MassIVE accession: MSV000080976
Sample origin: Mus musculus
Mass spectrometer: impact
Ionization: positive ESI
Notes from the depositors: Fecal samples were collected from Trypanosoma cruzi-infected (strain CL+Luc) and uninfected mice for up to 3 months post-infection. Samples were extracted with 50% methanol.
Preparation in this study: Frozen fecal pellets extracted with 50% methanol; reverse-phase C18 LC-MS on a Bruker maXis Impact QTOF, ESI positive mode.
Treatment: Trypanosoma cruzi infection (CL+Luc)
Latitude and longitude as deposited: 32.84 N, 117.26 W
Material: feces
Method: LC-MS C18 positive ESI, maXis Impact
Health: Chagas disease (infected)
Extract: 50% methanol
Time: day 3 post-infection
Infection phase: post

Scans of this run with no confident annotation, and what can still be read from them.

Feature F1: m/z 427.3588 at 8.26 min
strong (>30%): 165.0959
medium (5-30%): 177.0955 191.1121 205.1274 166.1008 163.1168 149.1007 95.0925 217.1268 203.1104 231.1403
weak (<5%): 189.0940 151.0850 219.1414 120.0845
Best ion formula, uncertain: C29H47O2+. A better scan would help confirm this. Some main peaks are unassigned, so the spectrum may be mixed.

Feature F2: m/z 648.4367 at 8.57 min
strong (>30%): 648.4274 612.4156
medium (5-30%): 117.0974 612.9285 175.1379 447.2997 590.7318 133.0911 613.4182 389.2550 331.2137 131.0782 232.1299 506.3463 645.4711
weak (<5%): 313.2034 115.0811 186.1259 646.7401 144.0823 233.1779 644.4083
Losses from the precursor: 2 H2O to 612.4156. Small ions: 144.0823 C10H10N+.

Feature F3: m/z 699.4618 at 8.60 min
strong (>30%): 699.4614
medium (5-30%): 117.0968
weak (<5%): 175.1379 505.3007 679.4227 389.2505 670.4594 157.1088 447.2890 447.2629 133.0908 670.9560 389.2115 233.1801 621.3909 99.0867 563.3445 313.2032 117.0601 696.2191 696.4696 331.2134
Unassigned.

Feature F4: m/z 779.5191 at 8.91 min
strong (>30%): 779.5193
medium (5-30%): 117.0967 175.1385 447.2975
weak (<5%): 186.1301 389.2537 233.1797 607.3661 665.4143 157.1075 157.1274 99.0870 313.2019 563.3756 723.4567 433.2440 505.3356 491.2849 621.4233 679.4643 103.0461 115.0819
Losses from the precursor: C4H8 to 723.4567.

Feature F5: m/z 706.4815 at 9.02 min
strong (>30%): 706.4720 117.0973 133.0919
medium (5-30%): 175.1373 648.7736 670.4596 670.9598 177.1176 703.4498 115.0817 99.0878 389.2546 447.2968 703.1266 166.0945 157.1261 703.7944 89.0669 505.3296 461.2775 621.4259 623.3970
Losses from the precursor: 2 H2O to 670.4596.

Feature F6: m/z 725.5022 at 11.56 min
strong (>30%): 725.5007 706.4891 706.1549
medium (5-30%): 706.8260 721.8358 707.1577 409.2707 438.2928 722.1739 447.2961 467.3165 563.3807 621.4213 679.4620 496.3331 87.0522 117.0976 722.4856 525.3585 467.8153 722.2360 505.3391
Losses from the precursor: C2H6O to 679.4620.
